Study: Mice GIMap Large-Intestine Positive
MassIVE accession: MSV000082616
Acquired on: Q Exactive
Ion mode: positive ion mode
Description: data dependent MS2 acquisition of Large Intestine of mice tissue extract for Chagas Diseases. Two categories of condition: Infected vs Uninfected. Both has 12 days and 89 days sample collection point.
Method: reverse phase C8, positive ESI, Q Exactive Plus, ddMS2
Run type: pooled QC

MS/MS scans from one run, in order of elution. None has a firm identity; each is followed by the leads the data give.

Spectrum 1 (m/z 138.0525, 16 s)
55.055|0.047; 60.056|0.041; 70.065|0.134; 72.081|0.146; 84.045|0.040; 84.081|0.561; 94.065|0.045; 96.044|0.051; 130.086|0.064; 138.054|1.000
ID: The ion is C5H9NNaO2+. Possibly formed in the source.

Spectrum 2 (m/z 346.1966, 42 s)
70.065|0.100 C4H8N+; 72.081|1.000 C4H10N+; 81.033|0.116 C5H5O+; 84.044|0.069 C4H6NO+; 84.081|0.122 C5H10N+; 86.096|0.094 C5H12N+; 136.062|0.446; 148.060|0.098 C5H10NO4+; 171.149|0.356 C9H19N2O+; 199.144|0.261 C10H19N2O2+
ID: [M+H]+ of C15H27N3O6; a weak lead is Val-Val-Glu, CC(C)C(N)C(=O)NC(C(=O)NC(CCC(=O)O)C(=O)O)C(C)C or something close to it. (p = 0.51).
Possible structures for C15H27N3O6 [M+H]+ (probability): 39% Val-Val-Glu, CC(C)C(N)C(=O)NC(C(=O)NC(CCC(=O)O)C(=O)O)C(C)C; 3% Val-Glu-Val, CC(C)C(N)C(=O)NC(CCC(=O)O)C(=O)NC(C(=O)O)C(C)C; 58% other

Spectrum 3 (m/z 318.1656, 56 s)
70.065|0.095 C4H8N+; 72.081|0.358 C4H10N+; 84.044|0.218 C4H6NO+; 84.081|0.106 C5H10N+; 86.096|1.000 C5H12N+; 102.055|0.099 C4H8NO2+; 143.118|0.529 C7H15N2O+; 148.060|0.369 C5H10NO4+; 171.113|0.129 C8H15N2O2+; 185.165|0.111 C10H21N2O+
ID: [M+H]+ of C13H23N3O6; a weak lead is Leu-Gly-Glu, CC(C)CC(N)C(=O)NCC(=O)NC(CCC(=O)O)C(=O)O or something close to it. Likely class: Polypeptides. (p = 0.51)

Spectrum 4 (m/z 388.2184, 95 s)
70.065|0.130 C4H8N+; 83.060|0.342 C4H7N2+; 84.044|1.000 C4H6NO+; 86.096|0.397 C5H12N+; 101.071|0.132 C4H9N2O+; 128.082|0.184 C5H10N3O+; 129.066|0.312 C5H9N2O2+; 132.102|0.186 C6H14NO2+; 240.098|0.434 C10H14N3O4+; 370.208|0.430 C16H28N5O5+ (H2O lost)
ID: [M+H]+ of C16H29N5O6; a weak lead is Gln-Gln-Ile, CCC(C)C(NC(=O)C(CCC(N)=O)NC(=O)C(N)CCC(N)=O)C(=O)O or something close to it. (p = 0.50).
Possible structures for C16H29N5O6 [M+H]+ (probability): 28% Gln-Gln-Leu, CC(C)CC(NC(=O)C(CCC(N)=O)NC(=O)C(N)CCC(N)=O)C(=O)O; 15% Gln-Gln-Ile, CCC(C)C(NC(=O)C(CCC(N)=O)NC(=O)C(N)CCC(N)=O)C(=O)O; 57% other

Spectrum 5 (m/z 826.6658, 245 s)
59.049|0.086 C3H7O+; 60.081|0.069 C3H10N+; 71.073|0.047; 86.096|0.323 C5H12N+; 98.984|0.042; 104.107|0.045 C5H14NO+; 125.000|0.216; 184.073|1.000
ID: Best ion formula, uncertain: C46H94NNaO7P+. Likely class: Glycerophospholipids. Another ion of the same compound would help confirm this. (p = 0.86)

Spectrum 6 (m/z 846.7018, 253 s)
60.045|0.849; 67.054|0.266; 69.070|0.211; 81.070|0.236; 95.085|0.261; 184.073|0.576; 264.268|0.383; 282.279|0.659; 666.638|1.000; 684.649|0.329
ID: Mass differences fit C6H10O5 to 684.649, C6H12O6 to 666.638. By mass alone: 95.085 C7H11+, 81.070 C6H9+, 69.070 C5H9+, 67.054 C5H7+, 60.045 C2H6NO+.

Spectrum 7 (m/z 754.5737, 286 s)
57.070|0.795 C4H9+; 67.054|0.423 C5H7+; 71.086|0.509 C5H11+; 81.070|0.435 C6H9+; 85.101|0.318 C6H13+; 86.096|0.710 C5H12N+; 95.085|0.358 C7H11+; 146.982|0.485; 184.073|1.000 C5H15NO4P+; 613.555|0.525 C41H73O3+
ID: Best ion formula, uncertain: C43H81NO7P+. (p = 0.70)

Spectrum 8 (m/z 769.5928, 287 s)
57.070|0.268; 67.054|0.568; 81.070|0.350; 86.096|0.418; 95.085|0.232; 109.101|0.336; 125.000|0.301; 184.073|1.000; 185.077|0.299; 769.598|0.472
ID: Likely the lipid PC O-36:4 (C44H82NO7P, [M+H]+). The selected precursor is its M+1 isotope peak. (p = 0.82)

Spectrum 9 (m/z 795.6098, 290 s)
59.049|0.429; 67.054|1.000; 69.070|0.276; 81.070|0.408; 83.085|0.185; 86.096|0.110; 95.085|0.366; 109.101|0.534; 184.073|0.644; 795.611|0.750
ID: By mass alone: 109.101 C8H13+, 95.085 C7H11+, 86.096 C5H12N+, 83.085 C6H11+, 81.070 C6H9+, 69.070 C5H9+, 67.054 C5H7+, 59.049 C3H7O+.

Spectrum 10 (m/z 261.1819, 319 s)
56.050|0.294 C3H6N+; 97.076|0.221 C5H9N2+; 109.076|0.291 C6H9N2+; 110.071|0.235 C5H8N3+; 124.087|0.267 C6H10N3+; 136.087|0.255 C7H10N3+; 138.103|0.565 C7H12N3+; 177.114|0.270; 203.130|0.227 C11H15N4+ (C2H6N2 lost); 261.182|1.000 C13H21N6+ precursor
ID: Ion C13H21N6+, likely [M+H]+ of C13H20N6; structure open. (p = 0.83)

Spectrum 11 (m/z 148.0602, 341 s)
56.050|0.065 C3H6N+ (C2H4O4 lost); 64.927|0.049; 84.044|1.000 C4H6NO+ (CH2O2 + H2O lost); 102.055|0.239 C4H8NO2+ (CH2O2 lost); 105.070|0.493; 107.061|0.050; 120.044|0.068; 120.081|0.067; 130.050|0.196 C5H8NO3+ (H2O lost); 130.065|0.054
ID: [M+H]+ of C5H9NO4, probably glutamic acid, NC(CCC(=O)O)C(=O)O. Likely class: Carboxylic acids and derivatives. A better scan would help confirm this. (p = 0.88).
Possible structures for C5H9NO4 [M+H]+ (probability): 88% glutamic acid, NC(CCC(=O)O)C(=O)O; 12% other

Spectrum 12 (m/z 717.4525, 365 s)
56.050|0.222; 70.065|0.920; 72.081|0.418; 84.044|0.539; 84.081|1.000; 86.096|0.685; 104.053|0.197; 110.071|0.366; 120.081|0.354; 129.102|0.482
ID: By mass alone: 129.102 C6H13N2O+, 120.081 C8H10N+, 110.071 C5H8N3+, 86.096 C5H12N+, 84.081 C5H10N+, 84.044 C4H6NO+, 72.081 C4H10N+, 70.065 C4H8N+, 56.050 C3H6N+. Often a marker: 120.081 (phenylalanine immonium), 110.071 (histidine immonium), 86.096 (leucine or isoleucine immonium); isomers are possible.

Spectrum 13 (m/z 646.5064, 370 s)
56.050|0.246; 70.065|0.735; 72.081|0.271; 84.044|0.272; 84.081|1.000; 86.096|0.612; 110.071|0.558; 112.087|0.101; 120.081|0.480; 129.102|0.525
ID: By mass alone: 129.102 C6H13N2O+, 120.081 C8H10N+, 112.087 C5H10N3+, 110.071 C5H8N3+, 86.096 C5H12N+, 84.081 C5H10N+, 84.044 C4H6NO+, 72.081 C4H10N+, 70.065 C4H8N+, 56.050 C3H6N+. Often a marker: 120.081 (phenylalanine immonium), 110.071 (histidine immonium), 86.096 (leucine or isoleucine immonium); isomers are possible.

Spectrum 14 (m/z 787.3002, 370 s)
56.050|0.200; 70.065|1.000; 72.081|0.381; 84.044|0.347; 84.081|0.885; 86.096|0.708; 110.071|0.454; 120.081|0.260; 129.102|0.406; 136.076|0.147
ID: By mass alone: 136.076 C8H10NO+, 129.102 C6H13N2O+, 120.081 C8H10N+, 110.071 C5H8N3+, 86.096 C5H12N+, 84.081 C5H10N+, 84.044 C4H6NO+, 72.081 C4H10N+, 70.065 C4H8N+, 56.050 C3H6N+. Often a marker: 120.081 (phenylalanine immonium), 110.071 (histidine immonium), 84.081 (lysine or pipecolate immonium); isomers are possible.

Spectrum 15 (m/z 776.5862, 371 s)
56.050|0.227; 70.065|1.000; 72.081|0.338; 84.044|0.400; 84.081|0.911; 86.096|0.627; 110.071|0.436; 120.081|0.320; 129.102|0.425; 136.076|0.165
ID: By mass alone: 136.076 C8H10NO+, 129.102 C6H13N2O+, 120.081 C8H10N+, 110.071 C5H8N3+, 86.096 C5H12N+, 84.081 C5H10N+, 84.044 C4H6NO+, 72.081 C4H10N+, 70.065 C4H8N+, 56.050 C3H6N+. Often a marker: 136.076 (tyrosine immonium), 120.081 (phenylalanine immonium), 110.071 (histidine immonium); isomers are possible.
